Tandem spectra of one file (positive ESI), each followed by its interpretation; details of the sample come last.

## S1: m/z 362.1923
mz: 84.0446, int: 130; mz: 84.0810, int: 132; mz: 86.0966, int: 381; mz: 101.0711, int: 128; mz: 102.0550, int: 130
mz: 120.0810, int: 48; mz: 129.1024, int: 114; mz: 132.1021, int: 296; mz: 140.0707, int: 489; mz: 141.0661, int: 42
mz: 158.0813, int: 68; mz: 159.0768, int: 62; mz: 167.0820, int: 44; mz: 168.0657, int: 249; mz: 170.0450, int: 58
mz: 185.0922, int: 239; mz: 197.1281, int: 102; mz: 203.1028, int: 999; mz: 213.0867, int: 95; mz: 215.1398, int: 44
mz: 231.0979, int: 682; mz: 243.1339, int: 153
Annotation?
[M+H]+ of C15H27N3O7; a weak lead is Thr-Glu-Ile, CCC(C)C(NC(=O)C(CCC(=O)O)NC(=O)C(N)C(C)O)C(=O)O or something close to it. Likely class: Polypeptides. Estimated probability 0.51. It comes off at 1.6 min.
Candidates for C15H27N3O7 [M+H]+, with the chance of each: Thr-Glu-Leu, CC(C)CC(NC(=O)C(CCC(=O)O)NC(=O)C(N)C(C)O)C(=O)O, p=0.25 | Thr-Glu-Ile, CCC(C)C(NC(=O)C(CCC(=O)O)NC(=O)C(N)C(C)O)C(=O)O, p=0.09 | other, p=0.66
Peak assignments: 243.1339 C11H19N2O4+ | 231.0979 C9H15N2O5+ | 215.1398 C10H19N2O3+ | 213.0867 C9H13N2O4+ | 203.1028 C8H15N2O4+ | 197.1281 C10H17N2O2+ | 185.0922 C8H13N2O3+ | 170.0450 C7H8NO4+ | 168.0657 C8H10NO3+ | 167.0820 C8H11N2O2+ | 159.0768 C6H11N2O3+ | 158.0813 C7H12NO3+ | 141.0661 C6H9N2O2+ | 140.0707 C7H10NO2+ | 132.1021 C6H14NO2+ | 129.1024 C6H13N2O+ | 120.0810 C8H10N+ | 102.0550 C4H8NO2+ | 101.0711 C4H9N2O+ | 86.0966 C5H12N+ | 84.0810 C5H10N+ | 84.0446 C4H6NO+

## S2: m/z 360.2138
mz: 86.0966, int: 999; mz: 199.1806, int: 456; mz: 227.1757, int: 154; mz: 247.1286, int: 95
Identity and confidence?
C16H30N3O6+; most likely C16H29N3O6 as [M+H]+. No structure assigned. Estimated probability 0.99. It comes off at 1.6 min.
Candidates for C16H29N3O6 [M+H]+, with the chance of each: Ile-Ile-Asp, CCC(C)C(N)C(=O)NC(C(=O)NC(CC(=O)O)C(=O)O)C(C)CC, p=0.11 | Ile-Leu-Asp, CCC(C)C(N)C(=O)NC(CC(C)C)C(=O)NC(CC(=O)O)C(=O)O, p=0.09 | Leu-Ile-Asp, CCC(C)C(NC(=O)C(N)CC(C)C)C(=O)NC(CC(=O)O)C(=O)O, p=0.08 | Leu-Leu-Asp, CC(C)CC(N)C(=O)NC(CC(C)C)C(=O)NC(CC(=O)O)C(=O)O, p=0.06 | other, p=0.66
Peak assignments: 247.1286 C10H19N2O5+ | 227.1757 C12H23N2O2+ | 199.1806 C11H23N2O+ | 86.0966 C5H12N+

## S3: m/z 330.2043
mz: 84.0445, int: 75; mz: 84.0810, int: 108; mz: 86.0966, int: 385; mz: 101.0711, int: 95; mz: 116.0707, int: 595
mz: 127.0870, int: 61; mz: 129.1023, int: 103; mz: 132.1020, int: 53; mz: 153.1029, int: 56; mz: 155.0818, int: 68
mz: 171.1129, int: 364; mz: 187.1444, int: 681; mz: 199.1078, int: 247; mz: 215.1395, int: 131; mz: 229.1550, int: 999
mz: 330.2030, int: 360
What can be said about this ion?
[M+H]+ of C15H27N3O5; a weak lead is Thr-Pro-Ile, CCC(C)C(NC(=O)C1CCCN1C(=O)C(N)C(C)O)C(=O)O or something close to it. Estimated probability 0.52. It comes off at 1.6 min.
Candidates for C15H27N3O5 [M+H]+, with the chance of each: Thr-Pro-Ile, CCC(C)C(NC(=O)C1CCCN1C(=O)C(N)C(C)O)C(=O)O, p=0.42 | Thr-Pro-Leu, CC(C)CC(NC(=O)C1CCCN1C(=O)C(N)C(C)O)C(=O)O, p=0.17 | other, p=0.41
Peak assignments: 330.2030 C15H28N3O5+ precursor | 229.1550 C11H21N2O3+ | 215.1395 C10H19N2O3+ | 199.1078 C9H15N2O3+ | 187.1444 C9H19N2O2+ | 171.1129 C8H15N2O2+ | 155.0818 C7H11N2O2+ | 153.1029 C8H13N2O+ | 132.1020 C6H14NO2+ | 129.1023 C6H13N2O+ | 127.0870 C6H11N2O+ | 116.0707 C5H10NO2+ | 101.0711 C4H9N2O+ | 86.0966 C5H12N+ | 84.0810 C5H10N+ | 84.0445 C4H6NO+

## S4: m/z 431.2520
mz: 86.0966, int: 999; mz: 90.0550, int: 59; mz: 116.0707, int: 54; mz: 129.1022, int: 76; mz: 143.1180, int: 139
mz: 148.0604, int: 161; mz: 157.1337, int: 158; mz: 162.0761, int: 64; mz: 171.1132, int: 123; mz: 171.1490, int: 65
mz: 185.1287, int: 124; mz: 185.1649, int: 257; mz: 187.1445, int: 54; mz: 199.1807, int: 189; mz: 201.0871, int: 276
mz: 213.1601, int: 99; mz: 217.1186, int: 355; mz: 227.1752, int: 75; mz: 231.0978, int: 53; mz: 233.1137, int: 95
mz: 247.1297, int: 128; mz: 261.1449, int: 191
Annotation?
C19H35N4O7+; most likely C19H34N4O7 as [M+H]+. No structure assigned. Likely class: Polypeptides. A better scan would help confirm this. Estimated probability 0.87. It comes off at 1.6 min.
Peak assignments: 261.1449 C11H21N2O5+ | 247.1297 C10H19N2O5+ | 233.1137 C9H17N2O5+ | 231.0978 C9H15N2O5+ | 227.1752 C12H23N2O2+ | 217.1186 C9H17N2O4+ | 213.1601 C11H21N2O2+ | 201.0871 C8H13N2O4+ | 199.1807 C11H23N2O+ | 187.1445 C9H19N2O2+ | 185.1649 C10H21N2O+ | 185.1287 C9H17N2O2+ | 171.1490 C9H19N2O+ | 171.1132 C8H15N2O2+ | 162.0761 C6H12NO4+ | 157.1337 C8H17N2O+ | 148.0604 C5H10NO4+ | 143.1180 C7H15N2O+ | 129.1022 C6H13N2O+ | 116.0707 C5H10NO2+ | 90.0550 C3H8NO2+ | 86.0966 C5H12N+

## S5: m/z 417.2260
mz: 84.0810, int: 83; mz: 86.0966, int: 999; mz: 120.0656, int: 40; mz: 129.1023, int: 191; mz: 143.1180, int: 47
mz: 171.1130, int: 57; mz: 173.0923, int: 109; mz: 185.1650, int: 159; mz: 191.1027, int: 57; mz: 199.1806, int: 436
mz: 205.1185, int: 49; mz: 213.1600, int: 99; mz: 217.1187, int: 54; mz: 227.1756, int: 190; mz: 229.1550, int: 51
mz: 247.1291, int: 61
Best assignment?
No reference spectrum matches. No confident formula. Small ions: 173.0923 C7H13N2O3+, 129.1023 C6H13N2O+, 86.0966 C5H12N+, 84.0810 C5H10N+. Commonly read as 86.0966 (leucine or isoleucine immonium), though other structures fit. It comes off at 1.7 min.

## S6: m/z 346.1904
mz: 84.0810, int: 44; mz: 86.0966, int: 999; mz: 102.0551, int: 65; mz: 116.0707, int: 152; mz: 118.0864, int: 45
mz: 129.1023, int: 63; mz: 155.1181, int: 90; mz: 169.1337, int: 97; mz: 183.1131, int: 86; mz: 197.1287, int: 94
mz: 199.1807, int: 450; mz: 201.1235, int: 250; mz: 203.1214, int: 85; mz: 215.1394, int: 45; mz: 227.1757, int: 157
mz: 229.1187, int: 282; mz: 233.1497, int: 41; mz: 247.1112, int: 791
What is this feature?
Ion formula probably C22H24N3O+. May be an in-source fragment. Estimated probability 0.59. It comes off at 1.7 min.
Peak assignments: 247.1112 C18H15O+ loss of C4H9N3 | 169.1337 C9H17N2O+ | 155.1181 C8H15N2O+ | 129.1023 C6H13N2O+ | 86.0966 C5H12N+ | 84.0810 C5H10N+

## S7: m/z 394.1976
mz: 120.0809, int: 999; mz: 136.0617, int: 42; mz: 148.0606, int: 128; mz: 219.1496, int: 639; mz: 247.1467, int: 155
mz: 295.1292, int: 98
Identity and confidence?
Likely Val-Phe-Glu, CC(C)C(N)C(=O)NC(Cc1ccccc1)C(=O)NC(CCC(=O)O)C(=O)O or a close isomer (C19H27N3O6, [M+H]+). Likely class: Polypeptides. Estimated probability 0.70. It comes off at 1.7 min.
Candidates for C19H27N3O6 [M+H]+, with the chance of each: Val-Phe-Glu, CC(C)C(N)C(=O)NC(Cc1ccccc1)C(=O)NC(CCC(=O)O)C(=O)O, p=0.70 | Phe-Val-Glu, CC(C)C(NC(=O)C(N)Cc1ccccc1)C(=O)NC(CCC(=O)O)C(=O)O, p=0.04 | other, p=0.26
Peak assignments: 295.1292 C14H19N2O5+ loss of C5H9NO | 219.1496 C13H19N2O+ | 148.0606 C5H10NO4+ | 120.0809 C8H10N+

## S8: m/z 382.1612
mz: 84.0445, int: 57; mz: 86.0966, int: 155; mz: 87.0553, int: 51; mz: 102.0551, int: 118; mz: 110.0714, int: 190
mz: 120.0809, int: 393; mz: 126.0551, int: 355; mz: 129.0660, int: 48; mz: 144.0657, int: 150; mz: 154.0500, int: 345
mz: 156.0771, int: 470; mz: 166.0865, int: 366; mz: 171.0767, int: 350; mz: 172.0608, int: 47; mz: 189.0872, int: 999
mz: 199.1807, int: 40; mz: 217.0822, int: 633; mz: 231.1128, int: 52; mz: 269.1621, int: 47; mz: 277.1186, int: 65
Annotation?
Likely Ser-Glu-Phe, NC(CO)C(=O)NC(CCC(=O)O)C(=O)NC(Cc1ccccc1)C(=O)O or a close isomer (C17H23N3O7, [M+H]+). Estimated probability 0.74. It comes off at 1.7 min.
Candidates for C17H23N3O7 [M+H]+, with the chance of each: Ser-Glu-Phe, NC(CO)C(=O)NC(CCC(=O)O)C(=O)NC(Cc1ccccc1)C(=O)O, p=0.74 | other, p=0.26
Peak assignments: 277.1186 C14H17N2O4+ | 231.1128 C13H15N2O2+ | 217.0822 C8H13N2O5+ | 189.0872 C7H13N2O4+ | 172.0608 C7H10NO4+ | 171.0767 C7H11N2O3+ | 166.0865 C9H12NO2+ | 156.0771 C6H10N3O2+ | 154.0500 C7H8NO3+ | 144.0657 C6H10NO3+ | 129.0660 C5H9N2O2+ | 126.0551 C6H8NO2+ | 120.0809 C8H10N+ | 110.0714 C5H8N3+ | 102.0551 C4H8NO2+ | 87.0553 C3H7N2O+ | 86.0966 C5H12N+ | 84.0445 C4H6NO+

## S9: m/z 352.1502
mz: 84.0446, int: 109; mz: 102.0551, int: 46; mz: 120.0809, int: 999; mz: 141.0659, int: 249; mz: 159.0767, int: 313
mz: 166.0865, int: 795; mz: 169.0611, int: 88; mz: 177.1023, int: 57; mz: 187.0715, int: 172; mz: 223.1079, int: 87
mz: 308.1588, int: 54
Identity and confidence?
[M+H]+ of C16H21N3O6; a weak lead is Ala-Asp-Phe, CC(N)C(=O)NC(CC(=O)O)C(=O)NC(Cc1ccccc1)C(=O)O or something close to it. Estimated probability 0.64. It comes off at 1.7 min.
Candidates for C16H21N3O6 [M+H]+, with the chance of each: Ala-Asp-Phe, CC(N)C(=O)NC(CC(=O)O)C(=O)NC(Cc1ccccc1)C(=O)O, p=0.64 | other, p=0.36
Peak assignments: 223.1079 C11H15N2O3+ | 187.0715 C7H11N2O4+ | 177.1023 C10H13N2O+ | 169.0611 C7H9N2O3+ | 166.0865 C9H12NO2+ | 159.0767 C6H11N2O3+ | 141.0659 C6H9N2O2+ | 120.0809 C8H10N+ | 102.0551 C4H8NO2+ | 84.0446 C4H6NO+

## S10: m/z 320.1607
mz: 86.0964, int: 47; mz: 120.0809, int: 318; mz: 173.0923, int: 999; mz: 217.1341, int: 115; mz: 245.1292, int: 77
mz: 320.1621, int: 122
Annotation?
[M+H]+ of C16H21N3O4; a weak lead is Phe-Pro-Gly, NC(Cc1ccccc1)C(=O)N1CCCC1C(=O)NCC(=O)O or something close to it. Likely class: Carboxylic acids and derivatives. Estimated probability 0.68. It comes off at 1.7 min.
Candidates for C16H21N3O4 [M+H]+, with the chance of each: Phe-Pro-Gly, NC(Cc1ccccc1)C(=O)N1CCCC1C(=O)NCC(=O)O, p=0.68 | other, p=0.32
Peak assignments: 320.1621 C16H22N3O4+ precursor | 245.1292 C14H17N2O2+ loss of C2H5NO2 | 217.1341 C13H17N2O+ | 173.0923 C7H13N2O3+ | 120.0809 C8H10N+ | 86.0964 C5H12N+

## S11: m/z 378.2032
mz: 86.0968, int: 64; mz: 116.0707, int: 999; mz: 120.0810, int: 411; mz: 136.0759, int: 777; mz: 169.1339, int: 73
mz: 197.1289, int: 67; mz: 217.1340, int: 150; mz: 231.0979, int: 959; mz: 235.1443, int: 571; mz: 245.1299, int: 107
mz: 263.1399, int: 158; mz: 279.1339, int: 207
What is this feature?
[M+H]+ of C19H27N3O5; a weak lead is Val-Tyr-Pro, CC(C)C(N)C(=O)NC(Cc1ccc(O)cc1)C(=O)N1CCCC1C(=O)O or something close to it. Likely class: Carboxylic acids and derivatives. Estimated probability 0.52. It comes off at 1.8 min.
Candidates for C19H27N3O5 [M+H]+, with the chance of each: Val-Tyr-Pro, CC(C)C(N)C(=O)NC(Cc1ccc(O)cc1)C(=O)N1CCCC1C(=O)O, p=0.34 | Tyr-Val-Pro, CC(C)C(NC(=O)C(N)Cc1ccc(O)cc1)C(=O)N1CCCC1C(=O)O, p=0.09 | other, p=0.57
Peak assignments: 279.1339 C14H19N2O4+ loss of C5H9NO | 263.1399 C14H19N2O3+ | 245.1299 C14H17N2O2+ | 235.1443 C13H19N2O2+ | 231.0979 C9H15N2O5+ | 217.1340 C13H17N2O+ | 197.1289 C10H17N2O2+ | 169.1339 C9H17N2O+ | 136.0759 C8H10NO+ | 120.0810 C8H10N+ | 116.0707 C5H10NO2+ | 86.0968 C5H12N+

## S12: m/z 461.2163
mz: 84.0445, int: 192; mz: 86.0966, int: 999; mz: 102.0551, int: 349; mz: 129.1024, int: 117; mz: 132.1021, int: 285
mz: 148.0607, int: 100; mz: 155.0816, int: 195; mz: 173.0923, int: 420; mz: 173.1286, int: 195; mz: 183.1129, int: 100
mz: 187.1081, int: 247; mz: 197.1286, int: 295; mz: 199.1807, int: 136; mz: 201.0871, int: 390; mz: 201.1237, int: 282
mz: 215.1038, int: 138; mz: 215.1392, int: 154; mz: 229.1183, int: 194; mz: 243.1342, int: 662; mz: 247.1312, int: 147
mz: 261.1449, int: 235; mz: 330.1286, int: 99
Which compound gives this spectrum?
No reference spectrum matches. Tentative formulas, best first: C21H29N6O6+ 0.21. Small ions: 173.0923 C7H13N2O3+, 155.0816 C7H11N2O2+, 132.1021 C6H14NO2+, 129.1024 C6H13N2O+, 102.0551 C4H8NO2+, 86.0966 C5H12N+, 84.0445 C4H6NO+. Commonly read as 86.0966 (leucine or isoleucine immonium), 84.0445 (glutamate or glutamine fragment), though other structures fit. It comes off at 1.8 min.

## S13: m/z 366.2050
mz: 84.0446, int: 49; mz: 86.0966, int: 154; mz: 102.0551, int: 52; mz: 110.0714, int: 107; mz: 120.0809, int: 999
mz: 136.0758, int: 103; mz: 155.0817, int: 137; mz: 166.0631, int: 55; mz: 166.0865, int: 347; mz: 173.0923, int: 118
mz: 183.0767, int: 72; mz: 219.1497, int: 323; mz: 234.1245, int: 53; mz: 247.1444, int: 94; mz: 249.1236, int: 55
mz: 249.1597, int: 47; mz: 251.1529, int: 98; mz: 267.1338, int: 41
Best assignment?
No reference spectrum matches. No confident formula. Small ions: 173.0923 C7H13N2O3+, 155.0817 C7H11N2O2+, 136.0758 C8H10NO+, 120.0809 C8H10N+, 110.0714 C5H8N3+, 102.0551 C4H8NO2+, 86.0966 C5H12N+. Commonly read as 120.0809 (phenylalanine immonium), 86.0966 (leucine or isoleucine immonium), though other structures fit. It comes off at 1.8 min.

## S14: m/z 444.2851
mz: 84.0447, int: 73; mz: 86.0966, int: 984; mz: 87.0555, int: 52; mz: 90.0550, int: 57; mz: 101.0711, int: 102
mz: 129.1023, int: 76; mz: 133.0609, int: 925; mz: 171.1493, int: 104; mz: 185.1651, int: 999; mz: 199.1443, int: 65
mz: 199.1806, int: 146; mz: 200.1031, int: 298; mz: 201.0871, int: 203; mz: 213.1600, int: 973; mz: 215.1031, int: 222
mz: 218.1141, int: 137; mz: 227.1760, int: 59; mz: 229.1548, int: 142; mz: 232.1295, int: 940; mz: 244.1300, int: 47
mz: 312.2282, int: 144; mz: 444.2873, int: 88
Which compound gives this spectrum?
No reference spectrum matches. Tentative formulas, best first: C25H38N3O4+ 0.12. Small ions: 129.1023 C6H13N2O+, 101.0711 C4H9N2O+, 90.0550 C3H8NO2+, 87.0555 C3H7N2O+, 86.0966 C5H12N+, 84.0447 C4H6NO+. Commonly read as 86.0966 (leucine or isoleucine immonium), though other structures fit. It comes off at 1.8 min.

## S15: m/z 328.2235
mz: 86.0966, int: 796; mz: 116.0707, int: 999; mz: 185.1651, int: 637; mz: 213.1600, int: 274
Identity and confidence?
[M+H]+ of C16H29N3O4; a weak lead is Leu-Val-Pro, CC(C)CC(N)C(=O)NC(C(=O)N1CCCC1C(=O)O)C(C)C or something close to it. Likely class: Carboxylic acids and derivatives. Estimated probability 0.52. It comes off at 1.8 min.
Candidates for C16H29N3O4 [M+H]+, with the chance of each: Ile-Val-Pro, CCC(C)C(N)C(=O)NC(C(=O)N1CCCC1C(=O)O)C(C)C, p=0.10 | Val-Ile-Pro, CCC(C)C(NC(=O)C(N)C(C)C)C(=O)N1CCCC1C(=O)O, p=0.08 | Leu-Val-Pro, CC(C)CC(N)C(=O)NC(C(=O)N1CCCC1C(=O)O)C(C)C, p=0.06 | Val-Leu-Pro, CC(C)CC(NC(=O)C(N)C(C)C)C(=O)N1CCCC1C(=O)O, p=0.04 | other, p=0.72
Peak assignments: 213.1600 C11H21N2O2+ | 185.1651 C10H21N2O+ | 116.0707 C5H10NO2+ | 86.0966 C5H12N+

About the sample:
Sample origin: Bacillus subtilis
Instrument: Q Exactive
Preparation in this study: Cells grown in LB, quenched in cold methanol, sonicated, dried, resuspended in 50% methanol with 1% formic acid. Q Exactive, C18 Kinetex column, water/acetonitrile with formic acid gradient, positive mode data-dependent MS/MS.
Title: Bacillus-Fungus interaction IV
